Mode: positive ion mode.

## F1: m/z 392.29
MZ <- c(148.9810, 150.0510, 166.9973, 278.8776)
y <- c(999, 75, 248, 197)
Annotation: Likely siloxane background ion. A better scan would help confirm this. Estimated probability 0.93. RT 349 s.

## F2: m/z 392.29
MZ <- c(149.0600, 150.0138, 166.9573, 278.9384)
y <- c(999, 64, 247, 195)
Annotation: Likely siloxane background ion. A better scan would help confirm this. Estimated probability 0.93. RT 346 s.

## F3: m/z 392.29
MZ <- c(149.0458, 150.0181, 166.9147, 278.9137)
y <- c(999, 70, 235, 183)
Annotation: Likely siloxane background ion. Estimated probability 0.95. RT 350 s.

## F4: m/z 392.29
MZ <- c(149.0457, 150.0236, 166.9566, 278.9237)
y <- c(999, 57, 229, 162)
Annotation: Likely siloxane background ion. Estimated probability 0.95. RT 340 s.

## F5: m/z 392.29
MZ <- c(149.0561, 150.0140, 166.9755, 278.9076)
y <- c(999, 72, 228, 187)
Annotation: Likely siloxane background ion. A better scan would help confirm this. Estimated probability 0.93. RT 332 s.

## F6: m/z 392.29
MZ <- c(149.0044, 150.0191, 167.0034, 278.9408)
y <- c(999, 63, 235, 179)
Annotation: Likely siloxane background ion. A better scan would help confirm this. Estimated probability 0.93. RT 361 s.

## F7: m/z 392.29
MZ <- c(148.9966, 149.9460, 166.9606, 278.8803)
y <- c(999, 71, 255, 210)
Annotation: Likely siloxane background ion. A better scan would help confirm this. Estimated probability 0.93. RT 335 s.

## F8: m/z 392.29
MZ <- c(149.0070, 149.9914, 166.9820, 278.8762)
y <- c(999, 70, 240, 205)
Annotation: Likely siloxane background ion. A better scan would help confirm this. Estimated probability 0.93. RT 347 s.

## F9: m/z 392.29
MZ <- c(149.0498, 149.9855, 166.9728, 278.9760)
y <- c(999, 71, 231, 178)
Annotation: Likely siloxane background ion. Estimated probability 0.95. RT 338 s.

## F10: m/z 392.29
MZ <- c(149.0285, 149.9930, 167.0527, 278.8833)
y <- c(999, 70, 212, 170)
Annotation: Likely siloxane background ion. A better scan would help confirm this. Estimated probability 0.93. RT 345 s.

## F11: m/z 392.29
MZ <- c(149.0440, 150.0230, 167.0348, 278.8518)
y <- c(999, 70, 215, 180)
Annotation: Likely siloxane background ion. A better scan would help confirm this. Estimated probability 0.93. RT 386 s.

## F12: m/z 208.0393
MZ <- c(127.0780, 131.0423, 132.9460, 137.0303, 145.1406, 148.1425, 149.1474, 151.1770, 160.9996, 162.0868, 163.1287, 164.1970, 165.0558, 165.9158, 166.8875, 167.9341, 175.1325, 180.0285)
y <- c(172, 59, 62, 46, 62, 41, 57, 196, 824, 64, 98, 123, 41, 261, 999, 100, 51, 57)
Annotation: Likely inorganic or metal-containing ion. A better scan would help confirm this. Estimated probability 0.74. RT 586 s.

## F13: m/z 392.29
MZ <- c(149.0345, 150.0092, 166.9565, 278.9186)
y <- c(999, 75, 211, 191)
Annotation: Likely siloxane background ion. A better scan would help confirm this. Estimated probability 0.93. RT 339 s.

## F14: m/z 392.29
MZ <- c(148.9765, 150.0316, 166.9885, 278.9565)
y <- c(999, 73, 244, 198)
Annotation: Likely siloxane background ion. A better scan would help confirm this. Estimated probability 0.93. RT 342 s.

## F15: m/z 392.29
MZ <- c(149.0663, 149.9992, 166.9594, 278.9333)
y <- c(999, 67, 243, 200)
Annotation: Likely siloxane background ion. A better scan would help confirm this. Estimated probability 0.93. RT 360 s.

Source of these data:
Organism or sample type: Thalassiosira pseudonana
Instrument: Thermo Scientific LTQ FT Ultra
Study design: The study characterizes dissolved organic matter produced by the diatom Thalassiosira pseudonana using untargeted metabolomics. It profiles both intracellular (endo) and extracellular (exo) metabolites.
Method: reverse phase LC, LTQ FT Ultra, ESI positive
Extract: 90:10 water:acetonitrile
Dataset: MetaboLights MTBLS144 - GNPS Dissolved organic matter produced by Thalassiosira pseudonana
